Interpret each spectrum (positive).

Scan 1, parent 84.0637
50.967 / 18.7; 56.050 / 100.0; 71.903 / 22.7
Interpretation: Ion C4H7N2+, likely [M+H]+ of C4H6N2; structure open. The selected precursor is its M+1 isotope peak. Confidence 0.82. It comes off at 13.6 min.

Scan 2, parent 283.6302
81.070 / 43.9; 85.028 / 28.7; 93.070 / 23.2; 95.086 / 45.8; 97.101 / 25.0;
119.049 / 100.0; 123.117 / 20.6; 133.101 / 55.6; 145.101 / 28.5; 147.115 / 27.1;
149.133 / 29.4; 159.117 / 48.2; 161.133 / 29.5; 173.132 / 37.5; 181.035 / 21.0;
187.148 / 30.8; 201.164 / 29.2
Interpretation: Fragments with one fitting formula: 81.070 C6H9+. Formula: undetermined. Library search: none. It comes off at 13.4 min.

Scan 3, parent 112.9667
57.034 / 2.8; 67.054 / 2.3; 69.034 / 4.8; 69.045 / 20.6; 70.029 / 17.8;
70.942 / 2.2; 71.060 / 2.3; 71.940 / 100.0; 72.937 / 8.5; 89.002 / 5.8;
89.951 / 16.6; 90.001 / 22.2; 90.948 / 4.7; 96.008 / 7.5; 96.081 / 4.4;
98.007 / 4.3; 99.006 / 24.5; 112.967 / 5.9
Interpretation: Formula: undetermined. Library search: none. It comes off at 13.4 min.

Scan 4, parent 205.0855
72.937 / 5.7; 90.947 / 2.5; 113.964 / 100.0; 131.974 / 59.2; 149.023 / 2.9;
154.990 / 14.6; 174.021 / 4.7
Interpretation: Ion formula probably C12H13O3+. This ion alone may not settle the call. Some main peaks are unassigned, so the spectrum may be mixed. It comes off at 13.6 min.

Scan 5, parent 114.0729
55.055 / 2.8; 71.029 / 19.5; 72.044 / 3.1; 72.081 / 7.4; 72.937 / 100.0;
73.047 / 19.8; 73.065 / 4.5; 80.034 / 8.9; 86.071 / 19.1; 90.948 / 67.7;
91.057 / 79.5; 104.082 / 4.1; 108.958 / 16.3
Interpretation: Formula: undetermined. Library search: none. It comes off at 13.1 min.

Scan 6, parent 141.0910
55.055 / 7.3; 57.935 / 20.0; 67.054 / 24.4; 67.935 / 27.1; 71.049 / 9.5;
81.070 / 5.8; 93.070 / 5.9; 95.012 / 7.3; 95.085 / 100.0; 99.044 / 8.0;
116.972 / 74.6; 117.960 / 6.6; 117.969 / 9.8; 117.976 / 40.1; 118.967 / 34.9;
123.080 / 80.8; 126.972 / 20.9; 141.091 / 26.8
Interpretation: Composition C8H13O2+; not identified further. It comes off at 13.4 min.

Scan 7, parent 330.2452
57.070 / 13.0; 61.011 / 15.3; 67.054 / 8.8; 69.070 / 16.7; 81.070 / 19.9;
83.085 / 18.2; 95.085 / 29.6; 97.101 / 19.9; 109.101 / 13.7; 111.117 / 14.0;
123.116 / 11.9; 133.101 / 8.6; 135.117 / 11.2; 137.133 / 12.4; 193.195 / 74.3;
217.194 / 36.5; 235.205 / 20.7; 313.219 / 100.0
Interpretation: Mass differences fit NH3 to 313.219. Candidate ion formulas, none certain: C18H36NO2S+ (score 0.56, explains 100%). If C18H36NO2S+: assigned ions: 313.219 C18H33O2S+, 235.205 C16H27O+, 217.194 C16H25+, 193.195 C14H25+, 137.133 C10H17+, 135.117 C10H15+, 133.101 C10H13+, 123.116 C9H15+, 111.117 C8H15+, 109.101 C8H13+, 97.101 C7H13+, 95.085 C7H11+, 83.085 C6H11+, 81.070 C6H9+, 69.070 C5H9+, 67.054 C5H7+, 61.011 C2H5S+, 57.070 C4H9+. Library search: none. It comes off at 13.5 min.

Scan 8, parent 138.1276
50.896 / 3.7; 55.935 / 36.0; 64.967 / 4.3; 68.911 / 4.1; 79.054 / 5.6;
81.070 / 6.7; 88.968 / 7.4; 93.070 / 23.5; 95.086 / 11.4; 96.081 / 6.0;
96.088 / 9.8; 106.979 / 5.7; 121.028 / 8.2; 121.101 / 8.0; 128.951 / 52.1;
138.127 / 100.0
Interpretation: Composition C9H16N+; not identified further. It comes off at 13.1 min.

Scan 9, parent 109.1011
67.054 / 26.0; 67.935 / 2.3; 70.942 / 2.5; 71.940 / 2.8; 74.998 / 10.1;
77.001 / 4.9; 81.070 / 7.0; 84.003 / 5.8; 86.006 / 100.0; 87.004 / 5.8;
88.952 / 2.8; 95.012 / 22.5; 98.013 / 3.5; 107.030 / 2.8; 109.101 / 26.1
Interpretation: Composition C8H13+; not identified further. Possibly formed in the source. Some main peaks are unassigned, so the spectrum may be mixed. It comes off at 13.6 min.

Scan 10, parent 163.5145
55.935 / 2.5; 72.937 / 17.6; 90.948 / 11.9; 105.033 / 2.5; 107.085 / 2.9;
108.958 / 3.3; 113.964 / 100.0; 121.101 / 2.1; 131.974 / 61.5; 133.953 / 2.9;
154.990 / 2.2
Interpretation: Likely inorganic or metal-containing ion. Confidence 0.80. It comes off at 13.6 min.

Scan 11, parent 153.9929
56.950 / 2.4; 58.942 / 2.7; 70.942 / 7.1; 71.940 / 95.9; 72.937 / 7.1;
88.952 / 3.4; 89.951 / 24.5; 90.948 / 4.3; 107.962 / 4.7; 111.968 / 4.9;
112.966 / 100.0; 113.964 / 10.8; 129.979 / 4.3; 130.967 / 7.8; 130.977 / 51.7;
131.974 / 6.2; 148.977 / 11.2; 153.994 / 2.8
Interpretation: Likely inorganic or metal-containing ion. Confidence 0.80. It comes off at 13.5 min.

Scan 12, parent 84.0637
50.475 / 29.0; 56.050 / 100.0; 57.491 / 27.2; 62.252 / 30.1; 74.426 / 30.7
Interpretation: Composition C4H7N2+; not identified further. The selected precursor is its M+1 isotope peak. It comes off at 13.3 min.

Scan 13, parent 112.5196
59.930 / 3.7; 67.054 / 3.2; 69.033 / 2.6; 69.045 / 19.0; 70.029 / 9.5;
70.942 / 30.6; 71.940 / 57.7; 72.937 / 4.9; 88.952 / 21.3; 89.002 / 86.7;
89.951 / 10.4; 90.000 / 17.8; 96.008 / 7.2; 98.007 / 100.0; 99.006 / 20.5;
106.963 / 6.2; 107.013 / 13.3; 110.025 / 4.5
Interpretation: Formula: undetermined. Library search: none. It comes off at 13.6 min.

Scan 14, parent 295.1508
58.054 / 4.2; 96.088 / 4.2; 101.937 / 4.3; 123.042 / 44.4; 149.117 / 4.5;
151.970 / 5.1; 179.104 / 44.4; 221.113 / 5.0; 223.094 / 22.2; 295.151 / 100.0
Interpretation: Fragments with one fitting formula: 149.117 C7H17O3+. Candidate ion formulas, none certain: C14H22F3O3+ (score 0.24, explains 73%). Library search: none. It comes off at 13.1 min.

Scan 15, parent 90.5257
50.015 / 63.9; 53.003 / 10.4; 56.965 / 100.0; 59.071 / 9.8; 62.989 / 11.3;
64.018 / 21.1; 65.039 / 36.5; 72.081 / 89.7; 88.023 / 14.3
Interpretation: Formula: undetermined. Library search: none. It comes off at 13.1 min.

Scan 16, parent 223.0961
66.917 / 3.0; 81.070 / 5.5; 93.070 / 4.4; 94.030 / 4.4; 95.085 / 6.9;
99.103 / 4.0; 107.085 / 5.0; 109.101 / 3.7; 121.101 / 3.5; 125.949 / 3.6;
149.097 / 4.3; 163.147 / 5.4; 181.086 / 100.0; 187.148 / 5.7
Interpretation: Ion C12H15O4+, likely [M+H]+ of C12H14O4; structure open. Confidence 0.85. It comes off at 13.4 min.
Peaks:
- 81.070 C6H9+ loss of C6H6O4
- 93.070 C7H9+ loss of C5H6O4
- 95.085 C7H11+ loss of C5H4O4
- 107.085 C8H11+ loss of C4H4O4
- 149.097 C10H13O+ loss of C2H2O3
- 181.086 C10H13O3+ loss of C2H2O

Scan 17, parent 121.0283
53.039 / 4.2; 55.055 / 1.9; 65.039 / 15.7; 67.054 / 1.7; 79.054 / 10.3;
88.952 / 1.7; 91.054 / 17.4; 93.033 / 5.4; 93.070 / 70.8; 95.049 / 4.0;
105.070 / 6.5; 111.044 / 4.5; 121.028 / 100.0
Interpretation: Composition C7H5O2+; not identified further. It comes off at 13.5 min.

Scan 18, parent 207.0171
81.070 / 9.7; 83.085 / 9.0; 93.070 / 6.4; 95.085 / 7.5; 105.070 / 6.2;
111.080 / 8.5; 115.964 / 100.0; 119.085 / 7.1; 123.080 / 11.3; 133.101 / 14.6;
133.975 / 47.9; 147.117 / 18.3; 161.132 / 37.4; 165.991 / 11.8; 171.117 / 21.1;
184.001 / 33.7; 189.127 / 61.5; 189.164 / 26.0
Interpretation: Formula: undetermined. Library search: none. It comes off at 13.4 min.

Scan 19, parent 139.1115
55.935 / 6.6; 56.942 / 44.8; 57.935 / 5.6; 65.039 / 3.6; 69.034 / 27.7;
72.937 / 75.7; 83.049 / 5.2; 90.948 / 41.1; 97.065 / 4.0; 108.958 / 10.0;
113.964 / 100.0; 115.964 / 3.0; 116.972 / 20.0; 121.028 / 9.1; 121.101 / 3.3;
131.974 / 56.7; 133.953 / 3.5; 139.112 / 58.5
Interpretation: Ion formula probably C9H15O+. Some main peaks are unassigned, so the spectrum may be mixed. It comes off at 13.3 min.

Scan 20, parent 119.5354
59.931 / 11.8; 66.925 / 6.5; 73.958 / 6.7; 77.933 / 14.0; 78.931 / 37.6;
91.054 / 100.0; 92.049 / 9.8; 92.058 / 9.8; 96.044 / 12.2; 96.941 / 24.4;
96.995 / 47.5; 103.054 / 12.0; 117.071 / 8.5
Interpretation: Formula: undetermined. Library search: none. It comes off at 13.4 min.

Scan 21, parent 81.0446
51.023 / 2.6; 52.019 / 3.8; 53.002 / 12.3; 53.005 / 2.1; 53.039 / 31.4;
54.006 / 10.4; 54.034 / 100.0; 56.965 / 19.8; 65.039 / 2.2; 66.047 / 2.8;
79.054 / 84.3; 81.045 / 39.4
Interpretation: Mass differences fit HCN to 54.034. Fragments with one fitting formula: 54.034 C3H4N+, 53.039 C4H5+. Formula: undetermined. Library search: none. It comes off at 13.1 min.

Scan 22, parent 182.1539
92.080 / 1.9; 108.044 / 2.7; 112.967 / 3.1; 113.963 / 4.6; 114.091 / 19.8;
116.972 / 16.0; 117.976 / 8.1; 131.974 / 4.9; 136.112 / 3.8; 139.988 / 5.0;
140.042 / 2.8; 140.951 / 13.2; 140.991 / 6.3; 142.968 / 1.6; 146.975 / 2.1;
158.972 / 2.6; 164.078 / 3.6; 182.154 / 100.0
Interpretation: Composition C11H20NO+; not identified further. A better scan would help confirm this. It comes off at 13.4 min.

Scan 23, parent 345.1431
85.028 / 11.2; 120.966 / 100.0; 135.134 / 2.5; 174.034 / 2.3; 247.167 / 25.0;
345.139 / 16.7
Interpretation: Ion formula probably C14H27NaO6P+. Some main peaks are unassigned, so the spectrum may be mixed. It comes off at 13.4 min.

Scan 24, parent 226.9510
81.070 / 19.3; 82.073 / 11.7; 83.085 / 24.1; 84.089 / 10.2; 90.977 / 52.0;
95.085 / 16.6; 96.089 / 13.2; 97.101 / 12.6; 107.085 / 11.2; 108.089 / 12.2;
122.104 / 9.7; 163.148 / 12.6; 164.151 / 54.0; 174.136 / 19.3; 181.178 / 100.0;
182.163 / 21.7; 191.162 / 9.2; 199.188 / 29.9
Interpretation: Formula: undetermined. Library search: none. It comes off at 13.1 min.

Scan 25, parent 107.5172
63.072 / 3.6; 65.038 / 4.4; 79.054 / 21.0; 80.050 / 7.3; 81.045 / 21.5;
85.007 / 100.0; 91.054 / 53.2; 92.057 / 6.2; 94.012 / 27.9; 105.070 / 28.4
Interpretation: Formula: undetermined. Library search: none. It comes off at 13.3 min.

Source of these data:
Organism or sample type: Homo sapiens
Run details: method: LC-MS/MS positive, data-dependent MS2 setting IE2; material: plasma (reference material SRM 1950)
Dataset: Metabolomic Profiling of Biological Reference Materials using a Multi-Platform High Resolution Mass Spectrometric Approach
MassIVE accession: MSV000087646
